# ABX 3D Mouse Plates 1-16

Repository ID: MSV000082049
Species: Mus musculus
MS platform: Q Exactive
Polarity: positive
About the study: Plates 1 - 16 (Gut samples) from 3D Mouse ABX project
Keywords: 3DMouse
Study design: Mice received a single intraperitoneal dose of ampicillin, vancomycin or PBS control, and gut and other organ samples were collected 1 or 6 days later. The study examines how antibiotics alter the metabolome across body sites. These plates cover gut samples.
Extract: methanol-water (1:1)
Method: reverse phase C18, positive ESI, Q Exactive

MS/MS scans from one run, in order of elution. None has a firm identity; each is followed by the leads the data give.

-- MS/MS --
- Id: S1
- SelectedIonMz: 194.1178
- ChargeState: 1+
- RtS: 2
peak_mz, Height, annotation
194.1178, 100, C11H16NO2+ (precursor)
135.0442, 62, C8H7O2+ (C3H9N lost)
188.9246, 19, 
58.0657, 17, C3H8N+ (C8H8O2 lost)
170.9139, 4, 
107.0492, 3, C7H7O+ (C4H9NO lost)
136.0473, 2, 
84.9597, 1, 
59.0733, 1, 
80.0933, 1, 
56.9725, 1, 
78.0392, 1, 
Annotation: [M]+ of C11H16NO2; a weak lead is (4-carboxyphenyl)methyl-trimethylazanium, C[N+](C)(C)Cc1ccc(C(=O)O)cc1 or something close to it. Class: Benzene and substituted derivatives.
Candidates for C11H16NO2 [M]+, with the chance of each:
  (4-carboxyphenyl)methyl-trimethylazanium, C[N+](C)(C)Cc1ccc(C(=O)O)cc1: 39%
  (3-carboxyphenyl)methyl-trimethylazanium, C[N+](C)(C)Cc1cccc(C(=O)O)c1: 3%
  not listed: 58%

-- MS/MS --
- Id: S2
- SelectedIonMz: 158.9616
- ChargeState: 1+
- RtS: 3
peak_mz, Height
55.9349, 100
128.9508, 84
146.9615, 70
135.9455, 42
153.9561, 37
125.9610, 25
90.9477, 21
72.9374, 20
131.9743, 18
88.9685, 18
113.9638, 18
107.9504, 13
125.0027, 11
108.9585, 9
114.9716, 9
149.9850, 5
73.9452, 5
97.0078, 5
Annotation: Likely inorganic or metal-containing ion.

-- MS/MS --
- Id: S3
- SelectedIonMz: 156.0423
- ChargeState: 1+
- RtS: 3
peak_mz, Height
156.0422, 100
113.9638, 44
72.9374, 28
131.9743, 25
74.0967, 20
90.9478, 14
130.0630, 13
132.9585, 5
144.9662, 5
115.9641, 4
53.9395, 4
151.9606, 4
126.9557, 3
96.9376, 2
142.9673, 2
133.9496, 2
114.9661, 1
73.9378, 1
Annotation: Likely inorganic or metal-containing ion. This scan alone may not settle the call.

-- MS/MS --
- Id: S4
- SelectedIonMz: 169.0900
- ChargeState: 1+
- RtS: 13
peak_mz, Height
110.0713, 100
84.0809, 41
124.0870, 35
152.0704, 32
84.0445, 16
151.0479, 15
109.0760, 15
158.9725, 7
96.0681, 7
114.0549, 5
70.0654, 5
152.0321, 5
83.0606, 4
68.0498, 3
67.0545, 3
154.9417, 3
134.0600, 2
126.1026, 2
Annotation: Unassigned.

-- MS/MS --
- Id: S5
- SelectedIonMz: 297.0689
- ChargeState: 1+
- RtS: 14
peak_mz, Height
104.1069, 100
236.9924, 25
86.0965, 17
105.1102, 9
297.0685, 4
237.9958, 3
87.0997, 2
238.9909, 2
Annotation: [M+K]+ of C8H20NO6P, probably Glycero-3-phosphocholine, C[N+](C)(C)CCOP(=O)([O-])OCC(O)CO. What was isolated is the M+1 isotope of that ion.

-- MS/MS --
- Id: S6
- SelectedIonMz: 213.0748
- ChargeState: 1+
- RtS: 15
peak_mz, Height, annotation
110.0714, 100, C5H8N3+ (CH6KNO2 lost)
156.0770, 25, C6H10N3O2+ (H4KN lost)
70.0655, 13, C4H8N+ (C2H6KN3O2 lost)
196.0484, 11, C6H11KN3O2+ (NH3 lost)
195.0877, 11, 
84.0809, 9, C5H10N+ (CH4KN3O2 lost)
156.9748, 8, 
167.0934, 7, 
182.9905, 7, 
122.0714, 7, C6H8N3+ (H6KNO2 lost)
213.0753, 7, C6H14KN4O2+ (precursor)
174.9855, 6, 
84.0446, 6, C4H6NO+ (C2H8KN3O lost)
201.0011, 5, 
178.0613, 5, 
83.0605, 3, 
95.0605, 3, 
72.0811, 3, 
Annotation: [M+K]+ of C6H14N4O2; a weak lead is Arginine, NC(N)=NCCCC(N)C(=O)O or something close to it. Class: Carboxylic acids and derivatives.
Candidates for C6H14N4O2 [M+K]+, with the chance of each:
  Arginine, NC(N)=NCCCC(N)C(=O)O: 34%
  not listed: 66%

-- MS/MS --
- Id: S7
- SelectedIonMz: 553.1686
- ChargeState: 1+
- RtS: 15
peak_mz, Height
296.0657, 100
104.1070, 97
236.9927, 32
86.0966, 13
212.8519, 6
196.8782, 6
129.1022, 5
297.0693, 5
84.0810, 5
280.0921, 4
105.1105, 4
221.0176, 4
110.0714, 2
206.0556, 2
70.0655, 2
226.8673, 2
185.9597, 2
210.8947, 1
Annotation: Fragments with one fitting formula: 129.1022 C6H13N2O+, 104.1070 C5H14NO+, 86.0966 C5H12N+. Possible markers: 104.1070 (choline).

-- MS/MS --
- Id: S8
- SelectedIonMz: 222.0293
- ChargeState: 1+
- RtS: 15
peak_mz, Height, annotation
86.0965, 100, C5H12N+ (H2KO4P lost)
222.0297, 96, C5H14KNO4P+ (precursor)
162.9559, 93, C2H5KO4P+ (C3H9N lost)
104.1070, 64, C5H14NO+ choline
74.0603, 13, C3H8NO+ (C2H6KO3P lost)
84.0809, 10, C5H10N+ (H4KO4P lost)
60.0449, 7, C2H6NO+ (C3H8KO3P lost)
129.1022, 7, 
70.0655, 7, C4H8N+ (CH6KO4P lost)
105.1103, 6, 
120.0654, 5, 
84.0444, 4, 
184.0131, 4, 
71.0731, 4, 
149.0120, 2, 
134.0451, 2, 
72.0810, 2, 
197.9521, 2, 
Annotation: [M+K]+ of C5H14NO4P, probably Phosphocholine, C[N+](C)(C)CCOP(=O)([O-])O.
Candidates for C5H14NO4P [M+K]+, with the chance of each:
  Phosphocholine, C[N+](C)(C)CCOP(=O)([O-])O: 88%
  not listed: 12%

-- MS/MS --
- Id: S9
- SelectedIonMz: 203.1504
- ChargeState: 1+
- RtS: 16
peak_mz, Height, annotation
85.0285, 100, C4H5O2+ (C4H14N4 lost)
203.1504, 63, C8H19N4O2+ (precursor)
70.0654, 38, C4H8N+ (C4H11N3O2 lost)
116.0706, 32, C5H10NO2+ (C3H9N3 lost)
88.0870, 29, C3H10N3+ (C5H9NO2 lost)
112.1121, 20, C7H14N+ (CH5N3O2 lost)
129.1386, 20, C7H17N2+ (CH2N2O2 lost)
158.1288, 19, C7H16N3O+ (CH3NO lost)
60.0812, 18, C3H10N+ (C5H9N3O2 lost)
145.0495, 15, 
84.0809, 12, C5H10N+ (C3H9N3O2 lost)
71.0606, 7, C3H7N2+ (C5H12N2O2 lost)
158.0926, 6, C6H12N3O2+ (C2H7N lost)
129.1022, 6, C6H13N2O+ (C2H6N2O lost)
72.0810, 4, 
130.0862, 4, 
144.1019, 3, 
115.0866, 3, 
Annotation: Likely formula C8H18N4O2 ([M+H]+, ion C8H19N4O2+). Class: Carboxylic acids and derivatives.
Candidates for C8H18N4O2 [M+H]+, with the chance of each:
  Symmetric dimethylarginine, CN=C(NC)NCCCC(N)C(=O)O: 24%
  not listed: 76%

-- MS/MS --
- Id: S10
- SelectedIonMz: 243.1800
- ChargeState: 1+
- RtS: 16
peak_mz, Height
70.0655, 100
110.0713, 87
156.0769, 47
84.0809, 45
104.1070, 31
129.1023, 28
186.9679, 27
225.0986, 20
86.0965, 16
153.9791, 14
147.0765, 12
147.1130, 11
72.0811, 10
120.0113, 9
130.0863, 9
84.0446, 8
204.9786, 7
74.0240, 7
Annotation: Fragments with one fitting formula: 156.0769 C6H10N3O2+, 147.1130 C6H15N2O2+, 130.0863 C6H12NO2+, 129.1023 C6H13N2O+, 110.0713 C5H8N3+, 104.1070 C5H14NO+, 86.0965 C5H12N+, 84.0809 C5H10N+, 84.0446 C4H6NO+, 74.0240 C2H4NO2+, 72.0811 C4H10N+, 70.0655 C4H8N+. Possible markers: 110.0713 (histidine immonium), 104.1070 (choline), 86.0965 (leucine or isoleucine immonium).

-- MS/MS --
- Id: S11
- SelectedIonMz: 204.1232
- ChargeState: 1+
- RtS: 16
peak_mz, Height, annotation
85.0285, 100, C4H5O2+ (C5H13NO2 lost)
204.1232, 29, C9H18NO4+ (precursor)
60.0812, 16, C3H10N+ (C6H8O4 lost)
112.1121, 14, C7H14N+ (C2H4O4 lost)
145.0496, 13, C6H9O4+ (C3H9N lost)
129.1386, 13, 
70.0654, 13, C4H8N+ (C5H10O4 lost)
84.0809, 11, C5H10N+ (C4H8O4 lost)
116.0706, 10, C5H10NO2+ (C4H8O2 lost)
88.0870, 10, 
158.1288, 6, 
129.1022, 6, 
144.1020, 3, 
130.0863, 3, 
72.0810, 3, 
71.0606, 2, 
147.1128, 2, 
86.0317, 2, 
Annotation: [M]+ of C9H18NO4; a weak lead is Acetylcarnitine, CC(=O)OC(CC(=O)O)C[N+](C)(C)C or something close to it.
Candidates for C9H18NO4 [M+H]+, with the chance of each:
  Acetylcarnitine, CC(=O)OC(CC(=O)O)C[N+](C)(C)C: 30%
  not listed: 70%

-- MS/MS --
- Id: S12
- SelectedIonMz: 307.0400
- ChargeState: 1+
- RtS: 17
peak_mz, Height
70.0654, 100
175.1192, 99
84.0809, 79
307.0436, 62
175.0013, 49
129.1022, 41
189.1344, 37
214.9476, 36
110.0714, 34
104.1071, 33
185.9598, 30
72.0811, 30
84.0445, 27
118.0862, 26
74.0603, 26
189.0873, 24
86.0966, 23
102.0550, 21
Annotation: Fragments with one fitting formula: 104.1071 C5H14NO+, 102.0550 C4H8NO2+, 86.0966 C5H12N+, 84.0809 C5H10N+, 84.0445 C4H6NO+, 74.0603 C3H8NO+, 72.0811 C4H10N+, 70.0654 C4H8N+. Possible markers: 104.1071 (choline), 86.0966 (leucine or isoleucine immonium), 84.0809 (lysine or pipecolate immonium).

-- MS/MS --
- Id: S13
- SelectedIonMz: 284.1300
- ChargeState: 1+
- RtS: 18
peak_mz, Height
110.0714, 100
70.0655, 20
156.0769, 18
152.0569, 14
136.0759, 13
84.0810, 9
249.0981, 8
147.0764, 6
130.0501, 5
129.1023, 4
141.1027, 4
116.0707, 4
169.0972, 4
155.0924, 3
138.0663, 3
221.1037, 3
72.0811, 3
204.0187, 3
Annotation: Fragments with one fitting formula: 136.0759 C8H10NO+, 130.0501 C5H8NO3+, 84.0810 C5H10N+, 70.0655 C4H8N+. Possible markers: 70.0655 (proline immonium).

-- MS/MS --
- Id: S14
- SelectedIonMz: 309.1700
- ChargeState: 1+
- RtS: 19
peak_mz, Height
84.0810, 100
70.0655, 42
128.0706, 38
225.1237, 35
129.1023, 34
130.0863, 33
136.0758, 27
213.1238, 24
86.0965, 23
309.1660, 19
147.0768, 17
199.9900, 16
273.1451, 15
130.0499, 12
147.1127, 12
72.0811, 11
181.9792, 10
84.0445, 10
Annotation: Fragments with one fitting formula: 147.1127 C6H15N2O2+, 147.0768 C5H11N2O3+, 136.0758 C8H10NO+, 130.0863 C6H12NO2+, 130.0499 C5H8NO3+, 129.1023 C6H13N2O+, 128.0706 C6H10NO2+, 86.0965 C5H12N+, 84.0810 C5H10N+, 84.0445 C4H6NO+, 72.0811 C4H10N+, 70.0655 C4H8N+. Possible markers: 136.0758 (tyrosine immonium), 86.0965 (leucine or isoleucine immonium), 84.0810 (lysine or pipecolate immonium).

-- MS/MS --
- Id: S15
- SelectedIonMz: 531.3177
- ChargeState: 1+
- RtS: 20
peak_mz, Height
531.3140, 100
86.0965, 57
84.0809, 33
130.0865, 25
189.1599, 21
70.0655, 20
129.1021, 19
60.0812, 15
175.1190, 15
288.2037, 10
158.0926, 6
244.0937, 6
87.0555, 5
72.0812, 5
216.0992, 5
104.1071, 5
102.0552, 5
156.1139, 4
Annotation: Fragments with one fitting formula: 158.0926 C6H12N3O2+, 130.0865 C6H12NO2+, 129.1021 C6H13N2O+, 104.1071 C5H14NO+, 102.0552 C4H8NO2+, 87.0555 C3H7N2O+, 86.0965 C5H12N+, 84.0809 C5H10N+, 72.0812 C4H10N+, 70.0655 C4H8N+, 60.0812 C3H10N+. Possible markers: 86.0965 (leucine or isoleucine immonium), 84.0809 (lysine or pipecolate immonium), 70.0655 (proline immonium). Candidate ion formulas, none certain: C28H43N4O6+ 0.23.

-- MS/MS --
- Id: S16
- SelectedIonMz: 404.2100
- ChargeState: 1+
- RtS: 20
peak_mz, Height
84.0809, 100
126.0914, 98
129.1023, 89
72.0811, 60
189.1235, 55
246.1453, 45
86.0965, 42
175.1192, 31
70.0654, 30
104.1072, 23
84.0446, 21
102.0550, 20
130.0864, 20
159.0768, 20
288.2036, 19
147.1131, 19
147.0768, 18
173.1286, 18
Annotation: Fragments with one fitting formula: 173.1286 C8H17N2O2+, 159.0768 C6H11N2O3+, 147.1131 C6H15N2O2+, 147.0768 C5H11N2O3+, 130.0864 C6H12NO2+, 129.1023 C6H13N2O+, 126.0914 C7H12NO+, 104.1072 C5H14NO+, 102.0550 C4H8NO2+, 86.0965 C5H12N+, 84.0809 C5H10N+, 84.0446 C4H6NO+, 72.0811 C4H10N+, 70.0654 C4H8N+. Possible markers: 104.1072 (choline), 86.0965 (leucine or isoleucine immonium), 84.0809 (lysine or pipecolate immonium).

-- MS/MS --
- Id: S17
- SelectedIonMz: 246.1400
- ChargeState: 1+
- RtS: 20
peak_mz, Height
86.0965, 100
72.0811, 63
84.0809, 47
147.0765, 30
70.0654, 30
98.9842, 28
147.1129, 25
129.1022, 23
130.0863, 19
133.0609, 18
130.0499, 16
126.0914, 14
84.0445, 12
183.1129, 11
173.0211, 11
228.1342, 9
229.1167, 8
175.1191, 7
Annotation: Fragments with one fitting formula: 129.1022 C6H13N2O+.

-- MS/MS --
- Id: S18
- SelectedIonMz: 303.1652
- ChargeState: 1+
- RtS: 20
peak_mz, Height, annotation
72.0811, 100, C4H10N+
110.0714, 81, C5H8N3+ (C7H15NO5 lost)
70.0655, 58, C4H8N+
86.0966, 37, C5H12N+
84.0809, 32, C5H10N+
129.1023, 26, C6H13N2O+ (C6H10N2O4 lost)
126.0915, 20, C7H12NO+ (C5H11N3O4 lost)
175.1196, 18, C6H15N4O2+ (C6H8O3 lost)
156.0769, 17, C6H10N3O2+ (C6H13NO3 lost)
133.0609, 15, C4H9N2O3+ (C8H14N2O2 lost)
187.0714, 13, C7H11N2O4+ (C5H12N2O lost)
214.1188, 13, C9H16N3O3+ (C3H7NO2 lost)
204.0981, 12, C7H14N3O4+ (C5H9NO lost)
143.1180, 11, C7H15N2O+ (C5H8N2O4 lost)
130.0865, 11, C6H12NO2+ (C6H11N3O3 lost)
189.1232, 10, C8H17N2O3+ (C4H6N2O2 lost)
87.0555, 10, C3H7N2O+
170.0448, 10, C7H8NO4+ (C5H15N3O lost)
Annotation: Likely formula C12H22N4O5 ([M+H]+, ion C12H23N4O5+).
Candidates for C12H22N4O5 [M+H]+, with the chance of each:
  Val-Ala-Asn, CC(NC(=O)C(N)C(C)C)C(=O)NC(CC(N)=O)C(=O)O: 23%
  not listed: 77%

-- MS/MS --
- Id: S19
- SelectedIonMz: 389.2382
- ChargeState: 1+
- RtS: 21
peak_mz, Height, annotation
129.1023, 100, C6H13N2O+
84.0809, 69, C5H10N+
86.0966, 42, C5H12N+
147.0764, 18, C5H11N2O3+
147.1128, 17, C6H15N2O2+
70.0655, 17, C4H8N+
130.0864, 15, C6H12NO2+
72.0811, 15, C4H10N+
130.0499, 13, C5H8NO3+
84.0445, 8, C4H6NO+
215.1388, 8, C10H19N2O3+ (C7H14N2O3 lost)
102.0550, 7, C4H8NO2+
240.1337, 7, C11H18N3O3+ (C6H15NO3 lost)
101.0709, 7, C4H9N2O+
258.1451, 6, C11H20N3O4+ (C6H13NO2 lost)
197.1285, 5, C10H17N2O2+ (C7H16N2O4 lost)
276.1556, 5, C11H22N3O5+ (C6H11NO lost)
243.1329, 5, 
Annotation: [M+H]+ of C17H32N4O6; a weak lead is glutamylleucyllysine, CC(C)CC(NC(=O)C(N)CCC(=O)O)C(=O)NC(CCCCN)C(=O)O or something close to it. Class: Polypeptides.
Candidates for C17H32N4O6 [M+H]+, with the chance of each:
  glutamylleucyllysine, CC(C)CC(NC(=O)C(N)CCC(=O)O)C(=O)NC(CCCCN)C(=O)O: 21%
  leucylglutamyllysine, CC(C)CC(N)C(=O)NC(CCC(=O)O)C(=O)NC(CCCCN)C(=O)O: 9%
  glutamylisoleucyllysine, CCC(C)C(NC(=O)C(N)CCC(=O)O)C(=O)NC(CCCCN)C(=O)O: 6%
  IEK, CCC(C)C(N)C(=O)NC(CCC(=O)O)C(=O)NC(CCCCN)C(=O)O: 4%
  not listed: 60%

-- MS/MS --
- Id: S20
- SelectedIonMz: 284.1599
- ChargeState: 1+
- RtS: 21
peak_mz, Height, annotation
70.0655, 100, C4H8N+
116.0707, 64, C5H10NO2+ (C8H12N2O2 lost)
141.1023, 64, C7H13N2O+ (C6H9NO3 lost)
169.0973, 58, C8H13N2O2+ (C5H9NO2 lost)
110.0714, 35, C5H8N3+ (C8H14O4 lost)
153.0409, 24, 
187.1079, 21, C8H15N2O3+ (C5H7NO lost)
152.0569, 12, 
86.0966, 10, C5H12N+ (C8H10N2O4 lost)
136.0759, 6, C8H10NO+ (C5H12N2O3 lost)
284.1611, 6, C13H22N3O4+ (precursor)
156.0768, 5, C6H10N3O2+ (C7H12O2 lost)
84.0809, 4, C5H10N+
237.9946, 3, 
249.0986, 3, 
142.1057, 3, 
72.0811, 2, 
147.0763, 2, 
Annotation: [M+H]+ of C13H21N3O4; a weak lead is Pro-Ala-Pro, CC(NC(=O)C1CCCN1)C(=O)N1CCCC1C(=O)O or something close to it. Class: Polypeptides.
Candidates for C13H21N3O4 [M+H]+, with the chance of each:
  Pro-Ala-Pro, CC(NC(=O)C1CCCN1)C(=O)N1CCCC1C(=O)O: 66%
  not listed: 34%

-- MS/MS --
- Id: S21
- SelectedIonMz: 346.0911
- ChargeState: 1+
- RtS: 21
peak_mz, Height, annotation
136.0619, 100, C5H6N5+
72.0811, 20, C4H10N+
81.0337, 19, C5H5O+
70.0655, 14, C4H8N+
171.1493, 8, 
129.1023, 8, C6H13N2O+
84.0809, 7, C5H10N+
86.0965, 6, C5H12N+
147.0763, 4, 
199.1441, 3, 
147.1128, 3, 
84.0445, 3, 
130.0867, 2, 
130.0498, 2, 
116.0706, 2, 
175.1195, 2, 
137.0665, 2, 
74.0603, 2, 
Annotation: [M+H]+ of C11H16N5O6P; a weak lead is COP(=O)(O)OCC1OC(n2cnc3c(N)ncnc32)CC1O or something close to it. Class: Purine nucleotides.
Candidates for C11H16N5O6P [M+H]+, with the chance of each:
  COP(=O)(O)OCC1OC(n2cnc3c(N)ncnc32)CC1O: 14%
  COC1CC(n2cnc3c(N)ncnc32)OC1COP(=O)(O)O: 13%
  not listed: 73%

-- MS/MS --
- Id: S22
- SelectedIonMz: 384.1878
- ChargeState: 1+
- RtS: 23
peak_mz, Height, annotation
110.0713, 100, C5H8N3+
156.0769, 49, C6H10N3O2+
70.0655, 31, C4H8N+
86.0965, 14, C5H12N+
84.0810, 14, C5H10N+
384.1898, 12, C16H26N5O6+ (precursor)
136.0759, 10, C8H10NO+
253.0926, 9, C10H13N4O4+ (C6H13NO2 lost)
129.1020, 9, C6H13N2O+
251.1495, 7, 
175.1191, 6, C6H15N4O2+
201.1235, 6, C9H17N2O3+ (C7H9N3O3 lost)
72.0811, 6, C4H10N+
127.0869, 6, C6H11N2O+
111.0749, 5, 
84.0446, 5, C4H6NO+
88.0394, 4, C3H6NO2+
116.0706, 3, 
Annotation: [M+H]+ of C16H25N5O6; a weak lead is CC(C)CC(NC(=O)C(Cc1cnc[nH]1)NC(=O)C(N)CC(=O)O)C(=O)O or something close to it. Class: Polypeptides.

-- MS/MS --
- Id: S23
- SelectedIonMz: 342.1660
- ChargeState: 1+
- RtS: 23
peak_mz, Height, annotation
70.0654, 100, C4H8N+
227.1028, 60, C10H15N2O4+ (C5H9NO2 lost)
199.1077, 50, C9H15N2O3+ (C6H9NO3 lost)
116.0706, 22, C5H10NO2+
342.1660, 6, C15H24N3O6+ (precursor)
228.1062, 3, 
102.0549, 2, 
84.0445, 2, 
200.1112, 2, 
110.0713, 2, 
245.1132, 2, 
71.0687, 2, 
209.0920, 1, 
156.0768, 1, 
324.1545, 1, 
226.1188, 1, 
158.0447, 1, 
129.1022, 1, 
Annotation: [M+H]+ of C15H23N3O6; probably Pro-Glu-Pro, O=C(O)CCC(NC(=O)C1CCCN1)C(=O)N1CCCC1C(=O)O or a near isomer. Class: Polypeptides.
Candidates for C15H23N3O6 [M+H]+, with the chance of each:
  Pro-Glu-Pro, O=C(O)CCC(NC(=O)C1CCCN1)C(=O)N1CCCC1C(=O)O: 73%
  not listed: 27%

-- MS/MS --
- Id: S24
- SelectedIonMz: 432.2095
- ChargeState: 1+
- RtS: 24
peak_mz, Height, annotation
72.0811, 100, C4H10N+
129.1023, 71, C6H13N2O+
86.0965, 63, C5H12N+
133.0609, 60, C4H9N2O3+
244.0931, 56, C9H14N3O5+ (C8H16N2O3 lost)
84.0809, 46, C5H10N+
187.0714, 31, C7H11N2O4+
70.0655, 29, C4H8N+
88.0394, 27, C3H6NO2+
201.0871, 26, C8H13N2O4+
84.0445, 26, C4H6NO+
143.1181, 22, C7H15N2O+
102.0551, 21, C4H8NO2+
147.1129, 21, C6H15N2O2+
227.0667, 20, C9H11N2O5+
201.1232, 17, C9H17N2O3+
147.0766, 17, C5H11N2O3+
130.0500, 16, C5H8NO3+
Annotation: Likely formula C17H29N5O8 ([M+H]+, ion C17H30N5O8+).
Candidates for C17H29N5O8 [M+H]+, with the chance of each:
  CC(NC(=O)C(CCC(N)=O)NC(=O)C(N)CC(=O)O)C(=O)NC(C(=O)O)C(C)C (in silico): 15%
  not listed: 85%

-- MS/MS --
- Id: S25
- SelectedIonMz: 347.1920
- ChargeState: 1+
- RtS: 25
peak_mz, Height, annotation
136.0619, 100, 
72.0811, 89, C4H10N+
86.0965, 88, C5H12N+
129.1022, 47, C6H13N2O+
70.0655, 41, C4H8N+
84.0809, 36, C5H10N+
173.1286, 21, C8H17N2O2+ (C6H10N2O4 lost)
74.0604, 21, C3H8NO+
171.1492, 20, C9H19N2O+ (C5H8N2O5 lost)
81.0336, 20, C5H5O+
130.0500, 16, C5H8NO3+
84.0445, 15, C4H6NO+
137.0658, 14, 
102.0551, 14, C4H8NO2+
201.1234, 13, C9H17N2O3+ (C5H10N2O3 lost)
217.0816, 11, C8H13N2O5+ (C6H14N2O lost)
216.0973, 11, C8H14N3O4+ (C6H13NO2 lost)
203.1027, 10, C8H15N2O4+ (C6H12N2O2 lost)
Annotation: Best ion formula, uncertain: C14H27N4O6+.
